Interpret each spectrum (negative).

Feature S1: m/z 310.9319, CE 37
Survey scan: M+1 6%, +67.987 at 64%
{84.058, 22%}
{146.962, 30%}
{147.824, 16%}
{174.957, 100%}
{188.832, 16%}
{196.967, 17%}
Reads as inorganic or metal-containing ion. It comes off at 26.6 min.

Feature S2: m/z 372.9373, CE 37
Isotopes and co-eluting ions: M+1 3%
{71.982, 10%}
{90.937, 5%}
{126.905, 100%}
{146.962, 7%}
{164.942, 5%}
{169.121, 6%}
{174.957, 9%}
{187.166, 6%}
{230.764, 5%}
Reads as inorganic or metal-containing ion. It comes off at 26.6 min.

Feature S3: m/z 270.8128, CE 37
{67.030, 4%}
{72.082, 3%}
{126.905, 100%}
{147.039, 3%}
Reads as inorganic or metal-containing ion. It comes off at 26.6 min.

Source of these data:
Source: Mus musculus
Mass spectrometer: Thermo Q Exactive Plus Orbitrap
Study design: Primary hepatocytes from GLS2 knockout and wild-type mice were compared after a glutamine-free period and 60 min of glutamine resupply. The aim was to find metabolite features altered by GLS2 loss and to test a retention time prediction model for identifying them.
Preparation in this study: Hepatocytes extracted on dry ice with 80:20 methanol:water, dried, reconstituted in acetonitrile:methanol:water; mixed mode HILICpak VT50 2D column, Q Exactive Plus, negative ESI, full MS 65-975 m/z.
Material: primary hepatocytes
Genotype: wild type
Time: 60 min after glutamine
Treatment: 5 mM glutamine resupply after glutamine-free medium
Dataset: GLS2KO vs WT mouse hepatocytes
